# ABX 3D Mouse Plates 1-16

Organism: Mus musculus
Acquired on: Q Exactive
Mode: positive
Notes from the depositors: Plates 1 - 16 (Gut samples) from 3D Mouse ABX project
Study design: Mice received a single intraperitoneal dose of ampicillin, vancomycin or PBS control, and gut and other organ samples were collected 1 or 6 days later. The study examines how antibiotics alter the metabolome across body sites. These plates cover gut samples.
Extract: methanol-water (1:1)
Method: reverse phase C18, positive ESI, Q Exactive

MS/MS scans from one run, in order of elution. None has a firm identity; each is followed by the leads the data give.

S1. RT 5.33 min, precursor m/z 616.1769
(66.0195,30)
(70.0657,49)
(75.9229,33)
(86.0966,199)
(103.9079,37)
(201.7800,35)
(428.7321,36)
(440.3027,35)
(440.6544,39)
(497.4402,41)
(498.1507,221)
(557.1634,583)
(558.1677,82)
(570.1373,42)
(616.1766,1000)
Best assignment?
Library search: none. No formula scored well. Low-mass fragments fit 86.0966 C5H12N+, 70.0657 C4H8N+. Commonly read as 86.0966 (leucine or isoleucine immonium), though other structures fit.

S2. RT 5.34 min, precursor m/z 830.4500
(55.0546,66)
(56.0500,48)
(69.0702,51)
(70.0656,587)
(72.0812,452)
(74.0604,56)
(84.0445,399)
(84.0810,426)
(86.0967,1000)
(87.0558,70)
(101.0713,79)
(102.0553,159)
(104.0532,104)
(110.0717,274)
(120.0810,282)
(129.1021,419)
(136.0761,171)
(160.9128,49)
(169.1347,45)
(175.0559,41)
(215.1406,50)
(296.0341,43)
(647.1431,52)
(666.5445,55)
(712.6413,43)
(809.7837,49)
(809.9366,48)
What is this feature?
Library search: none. No formula scored well. Low-mass fragments fit 86.0967 C5H12N+, 84.0810 C5H10N+, 84.0445 C4H6NO+, 72.0812 C4H10N+, 70.0656 C4H8N+. Commonly read as 86.0967 (leucine or isoleucine immonium), 84.0810 (lysine or pipecolate immonium), 84.0445 (glutamate or glutamine fragment), though other structures fit.

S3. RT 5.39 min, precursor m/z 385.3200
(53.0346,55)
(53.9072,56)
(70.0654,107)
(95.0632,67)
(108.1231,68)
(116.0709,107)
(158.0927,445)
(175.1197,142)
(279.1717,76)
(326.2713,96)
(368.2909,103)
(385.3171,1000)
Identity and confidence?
Tentatively C14:0 N-Acyl Arginine, CCCCCCCCCCCCCC(=O)NC(CCCN=C(N)N)C(=O)O or a related isomer (C20H40N4O3, [M+H]+).

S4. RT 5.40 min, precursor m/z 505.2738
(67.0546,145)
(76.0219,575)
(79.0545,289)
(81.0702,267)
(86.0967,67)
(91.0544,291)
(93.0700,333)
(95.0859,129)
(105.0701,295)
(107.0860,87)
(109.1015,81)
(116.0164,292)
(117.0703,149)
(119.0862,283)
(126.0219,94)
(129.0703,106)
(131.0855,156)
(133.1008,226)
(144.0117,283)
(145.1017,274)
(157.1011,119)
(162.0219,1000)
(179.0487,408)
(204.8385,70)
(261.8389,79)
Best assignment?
Best ion formula, uncertain: C27H41N2O5S+.

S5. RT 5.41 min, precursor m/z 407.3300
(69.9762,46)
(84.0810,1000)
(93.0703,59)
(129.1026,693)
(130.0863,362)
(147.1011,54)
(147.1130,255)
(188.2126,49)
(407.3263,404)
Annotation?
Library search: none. No formula scored well. Low-mass fragments fit 147.1130 C6H15N2O2+, 93.0703 C7H9+, 84.0810 C5H10N+. Commonly read as 84.0810 (lysine or pipecolate immonium), though other structures fit.

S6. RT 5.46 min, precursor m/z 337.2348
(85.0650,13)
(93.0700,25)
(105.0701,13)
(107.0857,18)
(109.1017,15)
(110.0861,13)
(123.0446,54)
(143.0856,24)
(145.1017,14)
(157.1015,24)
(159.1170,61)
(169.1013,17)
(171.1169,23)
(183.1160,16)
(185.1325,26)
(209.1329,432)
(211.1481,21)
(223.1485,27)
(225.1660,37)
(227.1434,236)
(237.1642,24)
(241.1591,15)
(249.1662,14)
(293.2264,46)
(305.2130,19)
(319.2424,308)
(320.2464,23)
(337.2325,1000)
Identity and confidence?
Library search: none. No formula scored well. Low-mass fragments fit 123.0446 C7H7O2+, 93.0700 C7H9+.

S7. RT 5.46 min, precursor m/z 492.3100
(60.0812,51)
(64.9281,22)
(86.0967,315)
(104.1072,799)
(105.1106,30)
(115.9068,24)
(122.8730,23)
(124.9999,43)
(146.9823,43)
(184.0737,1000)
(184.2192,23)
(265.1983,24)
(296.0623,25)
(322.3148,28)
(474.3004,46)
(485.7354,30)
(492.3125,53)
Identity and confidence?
Tentatively the lipid LPC 16:2 (C24H46NO7P, [M+H]+).

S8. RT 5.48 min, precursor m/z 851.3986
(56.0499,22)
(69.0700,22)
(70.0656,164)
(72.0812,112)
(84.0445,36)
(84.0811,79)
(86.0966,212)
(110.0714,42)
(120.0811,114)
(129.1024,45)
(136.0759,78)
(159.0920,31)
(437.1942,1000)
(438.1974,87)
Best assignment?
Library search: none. No formula scored well. Low-mass fragments fit 120.0811 C8H10N+, 86.0966 C5H12N+, 84.0811 C5H10N+, 72.0812 C4H10N+, 70.0656 C4H8N+. Commonly read as 86.0966 (leucine or isoleucine immonium), 70.0656 (proline immonium), though other structures fit.

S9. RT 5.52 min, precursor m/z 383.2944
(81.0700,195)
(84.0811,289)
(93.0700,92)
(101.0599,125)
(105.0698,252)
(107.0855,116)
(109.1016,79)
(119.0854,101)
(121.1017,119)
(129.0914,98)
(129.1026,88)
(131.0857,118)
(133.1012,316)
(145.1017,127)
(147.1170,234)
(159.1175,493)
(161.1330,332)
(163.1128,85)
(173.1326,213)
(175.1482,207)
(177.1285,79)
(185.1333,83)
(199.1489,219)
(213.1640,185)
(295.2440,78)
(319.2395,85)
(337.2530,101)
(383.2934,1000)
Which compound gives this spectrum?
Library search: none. No formula scored well. Mass differences fit C2H6O to 337.2530. Low-mass fragments fit 161.1330 C12H17+, 159.1175 C12H15+, 133.1012 C10H13+, 105.0698 C8H9+, 84.0811 C5H10N+. Commonly read as 84.0811 (lysine or pipecolate immonium), though other structures fit.

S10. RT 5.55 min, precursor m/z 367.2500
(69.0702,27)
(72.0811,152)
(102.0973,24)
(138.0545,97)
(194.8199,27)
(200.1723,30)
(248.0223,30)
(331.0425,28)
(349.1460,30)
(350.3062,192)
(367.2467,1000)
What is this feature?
Best ion formula, uncertain: C21H35O5+. A better scan would help confirm this.

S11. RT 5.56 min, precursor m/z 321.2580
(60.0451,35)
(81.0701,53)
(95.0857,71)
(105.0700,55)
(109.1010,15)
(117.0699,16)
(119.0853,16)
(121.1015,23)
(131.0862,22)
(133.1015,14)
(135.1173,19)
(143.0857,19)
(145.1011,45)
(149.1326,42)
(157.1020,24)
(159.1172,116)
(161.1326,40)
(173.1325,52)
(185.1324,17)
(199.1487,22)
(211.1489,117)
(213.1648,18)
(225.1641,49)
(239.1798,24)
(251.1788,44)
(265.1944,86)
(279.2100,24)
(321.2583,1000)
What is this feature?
Best ion formula, uncertain: C24H33+. A better scan would help confirm this.
Chance of each structure for C24H36O2 [M+H-2H2O]+: 0.26 CC12CCC(O)CC1=CC(O)C1C2CCC2(C)C(C3=CCCC3)CCC12 | 0.05 CC#CC(C)(O)C1CCC2C3CC=C4CC(O)CCC4(C)C3CCC21C | 0.05 CC12CCC(C3=CCCC3)CC1=CC(O)C1C2CCC2(C)C(O)CCC12 | 0.03 C=CCC1(O)CC2C3CC=C4CC(O)CCC4(C)C3CCC2(C)C1=CC | 0.61 none of these

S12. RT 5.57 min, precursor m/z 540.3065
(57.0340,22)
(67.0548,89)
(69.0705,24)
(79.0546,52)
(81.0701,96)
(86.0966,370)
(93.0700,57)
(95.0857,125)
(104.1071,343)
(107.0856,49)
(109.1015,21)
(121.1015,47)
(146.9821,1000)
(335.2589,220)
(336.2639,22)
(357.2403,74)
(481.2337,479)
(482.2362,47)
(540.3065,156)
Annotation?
Tentatively the lipid LPC 18:3 (C26H48NO7P, [M+Na]+).

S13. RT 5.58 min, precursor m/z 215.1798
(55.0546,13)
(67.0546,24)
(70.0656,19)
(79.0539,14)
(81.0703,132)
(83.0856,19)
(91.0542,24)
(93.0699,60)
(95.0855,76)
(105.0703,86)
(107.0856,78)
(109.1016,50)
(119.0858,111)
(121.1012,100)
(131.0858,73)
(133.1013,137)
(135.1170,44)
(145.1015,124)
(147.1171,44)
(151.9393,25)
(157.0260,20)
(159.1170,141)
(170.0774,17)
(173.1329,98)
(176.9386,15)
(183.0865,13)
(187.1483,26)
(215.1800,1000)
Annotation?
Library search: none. No formula scored well. Mass differences fit C2H4 to 187.1483, C3H6 to 173.1329, C4H8 to 159.1170, C5H8 to 147.1171. Low-mass fragments fit 159.1170 C12H15+, 145.1015 C11H13+, 133.1013 C10H13+, 119.0858 C9H11+, 81.0703 C6H9+.

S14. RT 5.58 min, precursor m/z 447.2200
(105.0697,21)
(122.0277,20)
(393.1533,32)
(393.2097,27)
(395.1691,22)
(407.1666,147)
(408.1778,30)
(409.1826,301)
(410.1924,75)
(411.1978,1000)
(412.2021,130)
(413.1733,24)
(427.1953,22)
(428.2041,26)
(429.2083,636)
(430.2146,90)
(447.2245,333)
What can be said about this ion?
Best ion formula, uncertain: C26H28FN4O2+. A better scan would help confirm this.

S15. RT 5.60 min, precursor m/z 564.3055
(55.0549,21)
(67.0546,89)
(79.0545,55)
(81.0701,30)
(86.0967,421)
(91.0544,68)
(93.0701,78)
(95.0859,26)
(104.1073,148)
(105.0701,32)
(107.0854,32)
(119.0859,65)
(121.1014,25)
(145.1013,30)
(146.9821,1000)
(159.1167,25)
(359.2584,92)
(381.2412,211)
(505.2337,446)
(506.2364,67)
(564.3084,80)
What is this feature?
Likely the lipid LPC 20:5 (C28H48NO7P, [M+Na]+).

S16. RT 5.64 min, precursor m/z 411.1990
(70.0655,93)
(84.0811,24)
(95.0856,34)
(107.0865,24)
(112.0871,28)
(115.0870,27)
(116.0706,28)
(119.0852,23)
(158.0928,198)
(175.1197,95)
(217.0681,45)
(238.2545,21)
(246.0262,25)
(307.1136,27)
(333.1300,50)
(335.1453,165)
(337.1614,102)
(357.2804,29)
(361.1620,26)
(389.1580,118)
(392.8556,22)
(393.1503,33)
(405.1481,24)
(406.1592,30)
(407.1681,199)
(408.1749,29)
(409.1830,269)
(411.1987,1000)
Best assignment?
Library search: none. No formula scored well. Low-mass fragments fit 158.0928 C6H12N3O2+, 116.0706 C5H10NO2+, 112.0871 C5H10N3+, 95.0856 C7H11+, 70.0655 C4H8N+. Commonly read as 70.0655 (proline immonium), though other structures fit.

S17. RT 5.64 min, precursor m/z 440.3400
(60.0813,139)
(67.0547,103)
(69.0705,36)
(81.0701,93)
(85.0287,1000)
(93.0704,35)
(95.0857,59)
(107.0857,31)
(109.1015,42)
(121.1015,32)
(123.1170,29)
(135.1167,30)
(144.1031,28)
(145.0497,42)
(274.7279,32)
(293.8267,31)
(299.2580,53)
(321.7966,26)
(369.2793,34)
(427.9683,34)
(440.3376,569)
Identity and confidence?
Likely the lipid CAR 18:2;O (C25H45NO5, [M+H]+).

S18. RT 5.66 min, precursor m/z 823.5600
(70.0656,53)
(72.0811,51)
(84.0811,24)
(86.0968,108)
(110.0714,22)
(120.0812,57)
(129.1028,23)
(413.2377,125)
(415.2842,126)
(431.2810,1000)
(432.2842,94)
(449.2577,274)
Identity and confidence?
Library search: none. No formula scored well. Low-mass fragments fit 120.0812 C8H10N+, 86.0968 C5H12N+, 72.0811 C4H10N+, 70.0656 C4H8N+.

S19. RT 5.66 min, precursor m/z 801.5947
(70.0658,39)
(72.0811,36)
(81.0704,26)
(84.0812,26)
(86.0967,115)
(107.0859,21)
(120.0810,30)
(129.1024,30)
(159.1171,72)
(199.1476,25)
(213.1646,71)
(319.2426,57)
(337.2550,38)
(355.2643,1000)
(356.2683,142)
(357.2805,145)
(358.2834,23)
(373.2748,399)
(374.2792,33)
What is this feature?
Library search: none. No formula scored well. Low-mass fragments fit 159.1171 C12H15+, 86.0967 C5H12N+.
